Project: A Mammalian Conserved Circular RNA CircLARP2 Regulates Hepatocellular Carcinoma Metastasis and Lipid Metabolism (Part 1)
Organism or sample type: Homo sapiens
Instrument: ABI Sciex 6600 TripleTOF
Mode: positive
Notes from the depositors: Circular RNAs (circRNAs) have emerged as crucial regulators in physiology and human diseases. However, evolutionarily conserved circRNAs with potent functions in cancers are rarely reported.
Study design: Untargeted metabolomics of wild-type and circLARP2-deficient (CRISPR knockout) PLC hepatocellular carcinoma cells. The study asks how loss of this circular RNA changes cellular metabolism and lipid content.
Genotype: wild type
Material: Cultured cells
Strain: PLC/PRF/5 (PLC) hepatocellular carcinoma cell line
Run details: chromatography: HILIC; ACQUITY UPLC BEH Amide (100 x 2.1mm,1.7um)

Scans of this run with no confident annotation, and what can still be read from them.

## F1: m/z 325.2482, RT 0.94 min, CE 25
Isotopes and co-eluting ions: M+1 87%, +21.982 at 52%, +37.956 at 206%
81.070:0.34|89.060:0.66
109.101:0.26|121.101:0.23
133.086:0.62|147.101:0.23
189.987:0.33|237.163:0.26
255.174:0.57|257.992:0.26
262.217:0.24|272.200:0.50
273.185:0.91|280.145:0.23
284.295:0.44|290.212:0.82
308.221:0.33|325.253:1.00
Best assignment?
Mass differences fit H2O + NH3 to 290.212. Fragments with one fitting formula: 133.086 C6H13O3+, 121.101 C9H13+, 109.101 C8H13+, 89.060 C4H9O2+, 81.070 C6H9+. No confident formula. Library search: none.

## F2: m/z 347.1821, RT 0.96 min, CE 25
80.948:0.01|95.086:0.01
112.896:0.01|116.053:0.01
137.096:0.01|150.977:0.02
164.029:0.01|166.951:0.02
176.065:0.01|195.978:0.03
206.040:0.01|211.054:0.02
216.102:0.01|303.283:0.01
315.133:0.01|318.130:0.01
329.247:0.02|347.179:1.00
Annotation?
Fragments with one fitting formula: 137.096 C9H13O+, 95.086 C7H11+. No confident formula. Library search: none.

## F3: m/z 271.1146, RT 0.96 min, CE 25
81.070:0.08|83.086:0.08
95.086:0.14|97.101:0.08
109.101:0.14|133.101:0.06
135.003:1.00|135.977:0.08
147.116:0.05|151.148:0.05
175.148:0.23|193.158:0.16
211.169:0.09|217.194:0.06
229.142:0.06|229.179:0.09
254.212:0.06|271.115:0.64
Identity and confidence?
Ion formula probably C11H20NaO6+. The call may need more than this one scan. Some main peaks are unassigned, so the spectrum may be mixed.

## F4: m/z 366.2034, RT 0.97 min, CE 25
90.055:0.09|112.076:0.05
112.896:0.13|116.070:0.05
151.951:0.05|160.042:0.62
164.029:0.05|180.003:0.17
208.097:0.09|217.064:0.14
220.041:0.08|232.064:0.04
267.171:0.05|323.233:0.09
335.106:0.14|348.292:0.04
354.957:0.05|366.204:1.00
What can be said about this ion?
Fragments with one fitting formula: 112.076 C6H10NO+, 90.055 C3H8NO2+. No confident formula. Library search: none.

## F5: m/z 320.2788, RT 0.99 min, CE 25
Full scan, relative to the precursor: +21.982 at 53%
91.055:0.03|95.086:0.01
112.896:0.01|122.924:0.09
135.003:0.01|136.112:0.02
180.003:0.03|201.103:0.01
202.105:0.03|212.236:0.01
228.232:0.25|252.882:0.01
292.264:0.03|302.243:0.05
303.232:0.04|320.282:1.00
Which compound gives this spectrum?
Fragments with one fitting formula: 91.055 C7H7+. No confident formula. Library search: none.

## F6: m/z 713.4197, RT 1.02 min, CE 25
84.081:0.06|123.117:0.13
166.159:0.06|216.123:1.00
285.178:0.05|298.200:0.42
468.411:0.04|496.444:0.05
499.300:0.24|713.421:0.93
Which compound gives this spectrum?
Fragments with one fitting formula: 166.159 C11H20N+, 123.117 C9H15+, 84.081 C5H10N+. No confident formula. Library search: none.

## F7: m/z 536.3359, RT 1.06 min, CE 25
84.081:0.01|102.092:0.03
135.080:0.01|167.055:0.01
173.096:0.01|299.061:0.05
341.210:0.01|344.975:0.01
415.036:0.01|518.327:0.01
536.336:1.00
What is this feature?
Mass differences fit H2O to 518.327. Fragments with one fitting formula: 135.080 C9H11O+, 102.092 C5H12NO+, 84.081 C5H10N+. No confident formula. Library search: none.

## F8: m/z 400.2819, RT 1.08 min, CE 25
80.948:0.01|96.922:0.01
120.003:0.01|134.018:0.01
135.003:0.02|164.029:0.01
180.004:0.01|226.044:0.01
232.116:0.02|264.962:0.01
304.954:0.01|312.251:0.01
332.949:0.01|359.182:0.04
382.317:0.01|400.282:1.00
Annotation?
Ion formula probably C20H43KNO4+. This ion alone may not settle the call.

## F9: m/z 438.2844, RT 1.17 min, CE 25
111.117:0.04 C8H15+|127.112:1.00 C8H15O+
129.127:0.06 C8H17O+
What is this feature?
C24H40NO6+; most likely C24H36O6 as [M+NH4]+. No structure assigned. Estimated probability 0.80.

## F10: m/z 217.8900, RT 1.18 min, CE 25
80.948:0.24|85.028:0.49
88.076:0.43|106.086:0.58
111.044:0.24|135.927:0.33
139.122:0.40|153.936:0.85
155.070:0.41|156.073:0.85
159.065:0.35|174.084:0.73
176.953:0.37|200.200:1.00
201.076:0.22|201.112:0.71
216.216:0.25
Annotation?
No confident formula. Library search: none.

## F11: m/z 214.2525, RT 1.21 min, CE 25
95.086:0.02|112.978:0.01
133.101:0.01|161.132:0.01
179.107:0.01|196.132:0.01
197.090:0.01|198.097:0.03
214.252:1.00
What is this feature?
No confident formula. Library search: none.

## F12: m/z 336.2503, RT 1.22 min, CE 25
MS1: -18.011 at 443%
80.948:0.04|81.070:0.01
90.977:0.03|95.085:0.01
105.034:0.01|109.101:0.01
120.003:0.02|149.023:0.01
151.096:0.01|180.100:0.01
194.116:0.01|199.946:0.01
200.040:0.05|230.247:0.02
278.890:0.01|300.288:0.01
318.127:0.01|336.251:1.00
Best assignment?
Fragments with one fitting formula: 109.101 C8H13+, 95.085 C7H11+, 81.070 C6H9+. No confident formula. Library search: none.

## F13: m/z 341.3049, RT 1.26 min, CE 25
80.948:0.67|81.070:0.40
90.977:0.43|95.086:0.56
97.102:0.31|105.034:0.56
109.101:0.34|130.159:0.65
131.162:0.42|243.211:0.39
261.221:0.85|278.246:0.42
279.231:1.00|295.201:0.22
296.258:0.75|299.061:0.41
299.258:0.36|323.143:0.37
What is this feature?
Mass differences fit C3H6 to 299.258. Fragments with one fitting formula: 130.159 C8H20N+, 109.101 C8H13+, 97.102 C7H13+, 95.086 C7H11+, 81.070 C6H9+. No confident formula. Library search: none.

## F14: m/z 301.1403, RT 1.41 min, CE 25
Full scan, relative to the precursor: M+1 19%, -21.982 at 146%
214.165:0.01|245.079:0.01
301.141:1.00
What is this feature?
Ion formula probably C16H22NaO4+. A better scan would help confirm this.

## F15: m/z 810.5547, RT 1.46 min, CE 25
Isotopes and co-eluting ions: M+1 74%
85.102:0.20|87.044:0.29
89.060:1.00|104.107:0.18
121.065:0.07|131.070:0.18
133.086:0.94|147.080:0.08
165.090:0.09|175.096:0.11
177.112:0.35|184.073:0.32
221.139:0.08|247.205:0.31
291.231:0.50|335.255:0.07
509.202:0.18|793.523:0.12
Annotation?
Fragments with one fitting formula: 133.086 C6H13O3+, 131.070 C6H11O3+, 121.065 C8H9O+, 104.107 C5H14NO+, 89.060 C4H9O2+, 87.044 C4H7O2+, 85.102 C6H13+. No confident formula. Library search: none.

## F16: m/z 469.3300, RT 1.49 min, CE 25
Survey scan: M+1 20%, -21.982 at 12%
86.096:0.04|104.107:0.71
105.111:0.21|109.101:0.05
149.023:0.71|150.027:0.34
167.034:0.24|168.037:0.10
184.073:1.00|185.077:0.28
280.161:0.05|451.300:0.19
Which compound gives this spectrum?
Ion formula probably C23H51NO4PS+. What was isolated is the M+1 isotope of that ion. Estimated probability 0.72.

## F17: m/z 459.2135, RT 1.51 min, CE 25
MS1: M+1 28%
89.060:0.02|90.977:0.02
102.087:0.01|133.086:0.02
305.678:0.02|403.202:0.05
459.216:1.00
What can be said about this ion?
Ion formula C24H36KO6+; adduct and structure open. This ion alone may not settle the call.

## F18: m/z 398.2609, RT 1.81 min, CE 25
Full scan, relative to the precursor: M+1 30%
85.029:0.04|116.053:0.12 C5H10NS+
119.060:0.05 C7H7N2+|166.068:0.42 C9H12NS+
172.115:0.21 C9H18NS+|175.123:0.04 C11H15N2+
227.063:0.10 C13H11N2S+|231.185:1.00 C15H23N2+
269.110:0.98 C16H17N2S+|398.261:0.42 precursor
What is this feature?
Ion formula probably C24H36N3S+. Estimated probability 0.80.

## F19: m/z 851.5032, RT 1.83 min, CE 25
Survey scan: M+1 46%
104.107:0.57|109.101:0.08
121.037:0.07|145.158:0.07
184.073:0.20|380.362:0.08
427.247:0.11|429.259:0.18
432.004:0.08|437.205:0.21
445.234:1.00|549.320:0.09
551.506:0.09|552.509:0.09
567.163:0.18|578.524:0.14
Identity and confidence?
Fragments with one fitting formula: 109.101 C8H13+, 104.107 C5H14NO+. No confident formula. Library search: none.

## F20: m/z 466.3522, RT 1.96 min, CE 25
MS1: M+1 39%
86.096:0.28 C5H12N+|89.060:0.22
90.977:0.16|104.021:0.08
104.107:1.00 C5H14NO+|109.100:0.11 C8H13+
125.000:0.08|133.085:0.16
149.023:0.50 C8H5O3+|167.034:0.19 C8H7O4+
181.026:0.18|184.073:0.25 C9H12O4+•
216.023:0.12|239.148:0.15
240.099:0.27 C12H16O5+•|269.110:0.15
421.350:0.12|422.802:0.11
Identity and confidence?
Ion formula probably C27H48NO5+. The call may need more than this one scan. Estimated probability 0.64.

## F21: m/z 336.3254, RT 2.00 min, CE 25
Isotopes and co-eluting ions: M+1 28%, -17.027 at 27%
81.070:0.29 C6H9+|83.086:0.20 C6H11+
95.086:0.29 C7H11+|97.101:0.22 C7H13+
109.101:0.28 C8H13+|111.117:0.12 C8H15+
114.091:0.09 C6H12NO+|121.101:0.15 C9H13+
123.117:0.16 C9H15+|133.101:0.13 C10H13+
135.117:0.12 C10H15+|137.132:0.10 C10H17+
149.096:0.11 C10H13O+|149.132:0.09 C11H17+
161.133:0.10 C12H17+|301.289:0.45 C22H37+ loss of H2O + NH3
319.299:0.88 C22H39O+ loss of NH3|336.326:1.00 precursor
What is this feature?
A weak lead: FA 22:2 amide, C22H41NO, [M+H]+. Estimated probability 0.75.

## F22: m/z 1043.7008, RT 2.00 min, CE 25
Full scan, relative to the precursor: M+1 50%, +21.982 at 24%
104.107:0.78 C5H14NO+|184.073:0.54 C5H15NO4P+
504.345:0.14 C26H51NO6P+|522.354:1.00
1043.701:0.08 precursor
Annotation?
Ion formula C52H105N2O14P2+; adduct and structure open. Estimated probability 0.99.

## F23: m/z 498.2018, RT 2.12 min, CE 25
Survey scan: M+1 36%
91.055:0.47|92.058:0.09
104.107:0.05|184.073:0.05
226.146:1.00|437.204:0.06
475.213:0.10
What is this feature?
Fragments with one fitting formula: 104.107 C5H14NO+, 91.055 C7H7+. No confident formula. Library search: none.

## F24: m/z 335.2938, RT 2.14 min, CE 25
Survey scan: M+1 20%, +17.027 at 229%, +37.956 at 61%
81.070:0.26 C6H9+|83.086:0.06 C6H11+
90.977:0.26|95.086:0.30 C7H11+
97.101:0.07 C7H13+|109.101:0.19 C8H13+
121.101:0.07 C9H13+|123.117:0.14 C9H15+
135.117:0.05 C10H15+|137.132:0.10 C10H17+
147.080:0.06 C10H11O+|151.148:0.06 C11H19+
164.921:0.09|178.901:0.04
200.040:0.05|288.879:0.08
317.283:0.16 C22H37O+ loss of H2O|335.295:1.00 precursor
Which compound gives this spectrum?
C22H39O2+; most likely C22H38O2 as [M+H]+. No structure assigned. Estimated probability 0.73.

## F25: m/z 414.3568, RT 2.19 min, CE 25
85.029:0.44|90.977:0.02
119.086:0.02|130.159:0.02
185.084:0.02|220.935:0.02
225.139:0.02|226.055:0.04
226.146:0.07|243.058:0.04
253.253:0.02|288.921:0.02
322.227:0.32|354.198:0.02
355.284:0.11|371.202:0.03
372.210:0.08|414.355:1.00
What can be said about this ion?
Fragments with one fitting formula: 130.159 C8H20N+, 85.029 C4H5O2+. No confident formula. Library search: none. The spectrum may be mixed.
